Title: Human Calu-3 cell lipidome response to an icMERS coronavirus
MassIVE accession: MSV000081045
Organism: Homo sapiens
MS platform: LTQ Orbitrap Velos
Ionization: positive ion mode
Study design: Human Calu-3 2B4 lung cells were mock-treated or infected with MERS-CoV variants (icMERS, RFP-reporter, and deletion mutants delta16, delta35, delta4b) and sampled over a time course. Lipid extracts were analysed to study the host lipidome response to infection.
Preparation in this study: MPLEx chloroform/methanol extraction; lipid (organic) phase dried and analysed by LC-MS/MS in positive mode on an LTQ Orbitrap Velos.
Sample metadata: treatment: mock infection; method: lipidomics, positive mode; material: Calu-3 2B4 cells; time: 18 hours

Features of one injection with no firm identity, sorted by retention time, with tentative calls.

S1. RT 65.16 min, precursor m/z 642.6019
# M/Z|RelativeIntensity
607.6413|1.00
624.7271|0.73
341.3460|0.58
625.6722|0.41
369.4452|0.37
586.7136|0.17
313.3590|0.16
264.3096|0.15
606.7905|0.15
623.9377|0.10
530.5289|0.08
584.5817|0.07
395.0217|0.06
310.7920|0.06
Best ion formula, uncertain: C39H80NO5+.

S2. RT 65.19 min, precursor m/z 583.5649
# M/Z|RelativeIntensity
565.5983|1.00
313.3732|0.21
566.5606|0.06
Best ion formula, uncertain: C37H75O4+. This scan alone may not settle the call. Much of the strong signal is not assigned to this ion.

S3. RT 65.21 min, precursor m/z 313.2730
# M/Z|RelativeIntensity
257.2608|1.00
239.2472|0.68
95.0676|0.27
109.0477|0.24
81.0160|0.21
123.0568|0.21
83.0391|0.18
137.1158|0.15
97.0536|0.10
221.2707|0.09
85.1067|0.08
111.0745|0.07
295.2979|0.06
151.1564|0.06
Best ion formula, uncertain: C19H37O3+. This scan alone may not settle the call. Much of the strong signal is not assigned to this ion.

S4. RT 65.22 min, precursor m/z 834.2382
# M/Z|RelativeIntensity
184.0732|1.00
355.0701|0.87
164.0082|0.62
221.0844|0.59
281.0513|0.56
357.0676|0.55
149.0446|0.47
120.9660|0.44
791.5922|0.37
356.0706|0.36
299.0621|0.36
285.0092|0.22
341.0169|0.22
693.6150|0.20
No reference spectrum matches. No confident formula.

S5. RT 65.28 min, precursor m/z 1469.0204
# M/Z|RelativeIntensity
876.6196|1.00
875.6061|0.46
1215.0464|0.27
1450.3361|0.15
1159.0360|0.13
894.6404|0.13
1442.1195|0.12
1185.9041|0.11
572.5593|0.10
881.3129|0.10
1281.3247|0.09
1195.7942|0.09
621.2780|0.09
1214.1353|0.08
Best ion formula, uncertain: C81H148NO17P2+. Much of the strong signal is not assigned to this ion.

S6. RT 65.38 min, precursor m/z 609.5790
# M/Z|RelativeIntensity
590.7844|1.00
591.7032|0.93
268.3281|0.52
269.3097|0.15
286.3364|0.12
Reads as inorganic or metal-containing ion. Confidence 0.80.

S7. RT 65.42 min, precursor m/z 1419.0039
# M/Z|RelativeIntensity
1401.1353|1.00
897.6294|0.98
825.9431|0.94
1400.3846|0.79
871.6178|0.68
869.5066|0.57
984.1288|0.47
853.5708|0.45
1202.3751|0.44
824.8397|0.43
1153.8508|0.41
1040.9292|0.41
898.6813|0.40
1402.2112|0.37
Best ion formula, uncertain: C77H146NO17P2+. Much of the strong signal is not assigned to this ion.

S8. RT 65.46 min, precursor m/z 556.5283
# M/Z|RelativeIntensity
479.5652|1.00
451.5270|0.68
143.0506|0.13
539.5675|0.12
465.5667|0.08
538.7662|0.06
Best ion formula, uncertain: C34H70NO4+. This scan alone may not settle the call. Much of the strong signal is not assigned to this ion.

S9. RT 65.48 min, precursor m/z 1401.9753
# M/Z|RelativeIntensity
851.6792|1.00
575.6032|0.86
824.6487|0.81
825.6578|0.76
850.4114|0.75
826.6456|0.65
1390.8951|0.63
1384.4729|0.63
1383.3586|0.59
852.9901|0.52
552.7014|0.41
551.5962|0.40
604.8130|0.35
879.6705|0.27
Best ion formula, uncertain: C77H143O17P2+. Another ion of the same compound would help confirm this. Much of the strong signal is not assigned to this ion.

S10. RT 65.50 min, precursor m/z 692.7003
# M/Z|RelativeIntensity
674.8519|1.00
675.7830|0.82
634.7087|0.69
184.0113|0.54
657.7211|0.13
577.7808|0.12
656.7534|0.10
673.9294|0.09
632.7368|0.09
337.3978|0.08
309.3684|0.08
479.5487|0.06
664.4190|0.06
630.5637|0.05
Reads as inorganic or metal-containing ion. Confidence 0.65.

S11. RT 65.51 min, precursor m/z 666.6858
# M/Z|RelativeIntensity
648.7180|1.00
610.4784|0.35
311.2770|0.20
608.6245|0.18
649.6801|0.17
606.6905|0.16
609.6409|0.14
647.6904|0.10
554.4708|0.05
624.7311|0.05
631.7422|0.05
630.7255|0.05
Reads as inorganic or metal-containing ion. Confidence 0.65.

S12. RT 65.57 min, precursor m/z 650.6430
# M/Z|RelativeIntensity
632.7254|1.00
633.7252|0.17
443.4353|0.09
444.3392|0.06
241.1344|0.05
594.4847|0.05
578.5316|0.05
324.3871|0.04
Composition C42H84NO3+; not identified further. This scan alone may not settle the call.

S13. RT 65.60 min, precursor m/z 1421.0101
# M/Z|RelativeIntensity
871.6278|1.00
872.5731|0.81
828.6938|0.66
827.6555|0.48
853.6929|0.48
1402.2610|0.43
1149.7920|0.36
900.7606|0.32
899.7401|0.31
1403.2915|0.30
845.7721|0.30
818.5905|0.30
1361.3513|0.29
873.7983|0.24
Best ion formula, uncertain: C77H146NO17P2+. What was isolated is the M+2 isotope of that ion.

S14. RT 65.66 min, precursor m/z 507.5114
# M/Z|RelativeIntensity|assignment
507.5144|1.00|C34H67O2+ precursor
453.4666|0.75|C30H61O2+ (C4H6 lost)
95.0853|0.41|C7H11+
109.1011|0.33|C8H13+
97.1010|0.30|C7H13+
454.4705|0.21|
123.1169|0.20|C9H15+
111.1168|0.18|C8H15+
149.1325|0.12|C11H17+
139.1118|0.12|C9H15O+
135.1170|0.12|C10H15+
153.1275|0.11|C10H17O+
137.1325|0.10|C10H17+
163.1482|0.10|C12H19+
Best ion formula, uncertain: C34H67O2+. Confidence 0.52.

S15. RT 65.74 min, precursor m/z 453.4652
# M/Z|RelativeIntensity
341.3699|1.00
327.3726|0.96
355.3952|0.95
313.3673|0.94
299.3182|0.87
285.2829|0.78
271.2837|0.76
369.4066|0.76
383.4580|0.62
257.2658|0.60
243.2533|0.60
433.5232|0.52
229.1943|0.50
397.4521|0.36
Best ion formula, uncertain: C30H61O2+. Much of the strong signal is not assigned to this ion.

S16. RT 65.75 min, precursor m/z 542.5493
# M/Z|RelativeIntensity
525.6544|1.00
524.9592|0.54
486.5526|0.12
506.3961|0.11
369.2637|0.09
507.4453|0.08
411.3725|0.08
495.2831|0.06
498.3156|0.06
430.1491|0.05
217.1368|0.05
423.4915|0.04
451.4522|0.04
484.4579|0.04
Best ion formula, uncertain: C34H72NO3+. This scan alone may not settle the call. Much of the strong signal is not assigned to this ion.

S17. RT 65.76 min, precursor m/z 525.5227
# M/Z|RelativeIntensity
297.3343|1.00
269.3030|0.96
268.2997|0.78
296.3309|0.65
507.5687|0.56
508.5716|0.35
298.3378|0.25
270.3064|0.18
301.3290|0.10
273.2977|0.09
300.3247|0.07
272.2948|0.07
Best ion formula, uncertain: C34H69O3+. Another ion of the same compound would help confirm this.

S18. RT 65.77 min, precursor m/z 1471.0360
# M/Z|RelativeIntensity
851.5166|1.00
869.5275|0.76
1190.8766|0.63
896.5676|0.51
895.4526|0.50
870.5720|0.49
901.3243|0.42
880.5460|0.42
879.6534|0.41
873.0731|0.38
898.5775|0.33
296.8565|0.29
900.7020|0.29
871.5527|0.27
Best ion formula, uncertain: C81H150NO17P2+. Much of the strong signal is not assigned to this ion.

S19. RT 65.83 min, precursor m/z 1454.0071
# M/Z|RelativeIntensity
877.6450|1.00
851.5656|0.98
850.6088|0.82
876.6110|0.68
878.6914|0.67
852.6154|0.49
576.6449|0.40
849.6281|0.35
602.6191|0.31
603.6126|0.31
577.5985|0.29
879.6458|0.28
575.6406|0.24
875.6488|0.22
Best ion formula, uncertain: C81H147O17P2+. Another ion of the same compound would help confirm this. Much of the strong signal is not assigned to this ion.

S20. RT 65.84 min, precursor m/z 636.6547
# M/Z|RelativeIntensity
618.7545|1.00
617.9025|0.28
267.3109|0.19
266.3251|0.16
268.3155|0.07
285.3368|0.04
Reads as inorganic or metal-containing ion. This scan alone may not settle the call. Confidence 0.78.

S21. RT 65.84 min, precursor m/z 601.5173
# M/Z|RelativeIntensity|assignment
601.5193|1.00|C39H69O4+ precursor
95.0852|0.48|C7H11+
109.1010|0.33|C8H13+
135.1168|0.24|C10H15+
121.1011|0.23|C9H13+
265.2524|0.21|C18H33O+
123.1167|0.20|C9H15+
97.1009|0.16|C7H13+
263.2370|0.16|C18H31O+
149.1324|0.14|C11H17+
107.0853|0.12|C8H11+
93.0695|0.12|C7H9+
163.1481|0.09|C12H19+
137.1324|0.09|C10H17+
Likely formula C39H70O5 ([M+H-H2O]+, ion C39H69O4+). Confidence 0.84.

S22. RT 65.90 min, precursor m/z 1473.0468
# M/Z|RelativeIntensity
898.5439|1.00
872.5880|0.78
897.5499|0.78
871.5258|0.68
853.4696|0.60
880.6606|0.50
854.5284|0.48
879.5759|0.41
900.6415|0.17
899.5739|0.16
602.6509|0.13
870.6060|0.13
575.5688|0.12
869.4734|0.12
Best ion formula, uncertain: C81H152NO17P2+. This scan alone may not settle the call. Much of the strong signal is not assigned to this ion.

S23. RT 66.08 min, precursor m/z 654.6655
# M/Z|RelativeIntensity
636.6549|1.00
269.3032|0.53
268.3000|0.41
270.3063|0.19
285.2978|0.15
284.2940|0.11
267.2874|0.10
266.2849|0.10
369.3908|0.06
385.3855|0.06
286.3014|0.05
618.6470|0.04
Best ion formula, uncertain: C42H86NO3+. What was isolated is the M+2 isotope of that ion.

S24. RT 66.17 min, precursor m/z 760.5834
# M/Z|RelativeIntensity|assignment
184.0002|1.00|C3H7NO6P+
524.6642|0.89|
619.7265|0.05|
Likely the lipid PC 34:1 (C42H82NO8P, [M+H]+). Confidence 0.71.

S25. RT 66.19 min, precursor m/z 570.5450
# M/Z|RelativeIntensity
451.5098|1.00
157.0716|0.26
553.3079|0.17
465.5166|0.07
Composition C35H72NO4+; not identified further. This scan alone may not settle the call. Confidence 0.93.

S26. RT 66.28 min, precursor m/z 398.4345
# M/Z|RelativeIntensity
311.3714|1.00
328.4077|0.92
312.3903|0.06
Composition C26H56NO+; not identified further. This scan alone may not settle the call. Much of the strong signal is not assigned to this ion.

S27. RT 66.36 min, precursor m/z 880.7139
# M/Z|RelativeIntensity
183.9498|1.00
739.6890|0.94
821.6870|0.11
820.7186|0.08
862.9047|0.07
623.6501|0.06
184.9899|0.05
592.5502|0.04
Best ion formula, uncertain: C52H99NO7P+.

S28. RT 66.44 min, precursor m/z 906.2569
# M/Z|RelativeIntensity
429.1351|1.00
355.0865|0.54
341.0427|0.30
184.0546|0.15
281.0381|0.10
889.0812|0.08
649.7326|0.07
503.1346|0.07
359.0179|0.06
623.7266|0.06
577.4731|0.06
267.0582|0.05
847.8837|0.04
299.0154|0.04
Reads as siloxane background ion. This scan alone may not settle the call. Confidence 0.93.

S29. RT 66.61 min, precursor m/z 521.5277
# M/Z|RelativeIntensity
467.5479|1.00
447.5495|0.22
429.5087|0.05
Best ion formula, uncertain: C35H69O2+. Another ion of the same compound would help confirm this. Much of the strong signal is not assigned to this ion.
